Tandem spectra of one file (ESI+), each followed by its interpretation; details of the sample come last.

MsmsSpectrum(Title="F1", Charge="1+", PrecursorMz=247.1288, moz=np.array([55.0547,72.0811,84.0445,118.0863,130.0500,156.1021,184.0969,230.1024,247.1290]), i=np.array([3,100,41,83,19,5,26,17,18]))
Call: [M+H]+ of C10H18N2O5, probably gamma-glutamylvaline, CC(C)C(NC(=O)CCC(N)C(=O)O)C(=O)O. Class: Carboxylic acids and derivatives. tR 0.4 min.
Structure candidates for C10H18N2O5 [M+H]+, most likely first: gamma-glutamylvaline, CC(C)C(NC(=O)CCC(N)C(=O)O)C(=O)O 0.71; 2-amino-5-[[(1S)-1-carboxybutyl]amino]-5-oxopentanoic acid, CCCC(NC(=O)CCC(N)C(=O)O)C(=O)O 0.04; other 0.25
Peak assignments: 72.0811 C4H10N+ valine immonium; 84.0445 C4H6NO+ (loss of C6H13NO4); 118.0863 C5H12NO2+ (*NC(C(=O)O)C(C)C); 130.0500 C5H8NO3+ (*C(=O)CCC(N)C(=O)O); 156.1021 C8H14NO2+ (loss of C2H5NO3); 184.0969 C9H14NO3+ (loss of CH5NO2); 230.1024 C10H16NO5+ (loss of NH3); 247.1290 C10H19N2O5+ (precursor)

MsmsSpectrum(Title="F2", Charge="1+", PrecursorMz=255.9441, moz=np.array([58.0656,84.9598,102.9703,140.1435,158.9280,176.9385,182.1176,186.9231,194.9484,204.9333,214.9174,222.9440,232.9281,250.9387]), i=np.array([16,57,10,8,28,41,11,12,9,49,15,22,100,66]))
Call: Likely inorganic or metal-containing ion. tR 0.4 min.

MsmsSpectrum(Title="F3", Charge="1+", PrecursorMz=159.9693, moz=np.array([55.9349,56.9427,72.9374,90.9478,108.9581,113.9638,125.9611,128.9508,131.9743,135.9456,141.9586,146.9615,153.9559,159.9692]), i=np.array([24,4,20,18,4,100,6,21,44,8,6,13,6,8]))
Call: Likely inorganic or metal-containing ion. tR 0.4 min.

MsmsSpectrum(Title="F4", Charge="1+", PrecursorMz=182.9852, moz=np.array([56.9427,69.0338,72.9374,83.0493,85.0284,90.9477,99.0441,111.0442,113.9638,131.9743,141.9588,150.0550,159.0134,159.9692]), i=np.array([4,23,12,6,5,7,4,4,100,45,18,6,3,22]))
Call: Likely inorganic or metal-containing ion. tR 0.4 min.

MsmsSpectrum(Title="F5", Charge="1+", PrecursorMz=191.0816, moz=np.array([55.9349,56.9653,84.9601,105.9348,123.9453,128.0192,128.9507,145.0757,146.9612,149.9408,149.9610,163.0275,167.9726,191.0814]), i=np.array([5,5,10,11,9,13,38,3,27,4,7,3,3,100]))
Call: Best ion formula, uncertain: C10H11N2O2+. This scan alone may not settle the call. tR 0.5 min.

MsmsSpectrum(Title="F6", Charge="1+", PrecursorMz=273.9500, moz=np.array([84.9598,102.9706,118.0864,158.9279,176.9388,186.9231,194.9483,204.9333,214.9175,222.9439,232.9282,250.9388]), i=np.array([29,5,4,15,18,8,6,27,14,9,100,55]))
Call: Likely inorganic or metal-containing ion. tR 0.4 min.

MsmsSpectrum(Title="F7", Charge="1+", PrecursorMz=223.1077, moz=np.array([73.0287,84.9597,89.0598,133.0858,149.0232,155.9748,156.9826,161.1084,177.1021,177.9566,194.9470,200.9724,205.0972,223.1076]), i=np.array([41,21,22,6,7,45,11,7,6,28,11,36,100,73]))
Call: C11H15N2O3+; most likely C11H14N2O3 as [M+H]+. No structure assigned. tR 0.4 min.
Peak assignments: 73.0287 C3H5O2+ (loss of C8H10N2O); 149.0232 C8H5O3+ (loss of C3H10N2); 161.1084 C10H13N2+ (loss of CH2O3); 177.1021 C10H13N2O+ (loss of CH2O2); 205.0972 C11H13N2O2+ (loss of H2O); 223.1076 C11H15N2O3+ (precursor)

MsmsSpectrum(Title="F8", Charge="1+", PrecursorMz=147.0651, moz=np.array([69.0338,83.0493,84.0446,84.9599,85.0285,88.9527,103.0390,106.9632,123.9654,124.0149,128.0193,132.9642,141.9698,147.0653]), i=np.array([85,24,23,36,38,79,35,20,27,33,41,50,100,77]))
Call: Composition C6H11O4+; not identified further. Much of the strong signal is not assigned to this ion. tR 0.4 min.

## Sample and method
Source given for the study: environmental samples
MS platform: Q Exactive
Study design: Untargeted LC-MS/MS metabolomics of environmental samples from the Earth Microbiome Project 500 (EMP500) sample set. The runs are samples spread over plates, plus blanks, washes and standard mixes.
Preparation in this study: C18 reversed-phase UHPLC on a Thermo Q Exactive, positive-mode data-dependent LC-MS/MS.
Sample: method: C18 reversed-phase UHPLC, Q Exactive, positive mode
Study: EMP 500 Metabolomics
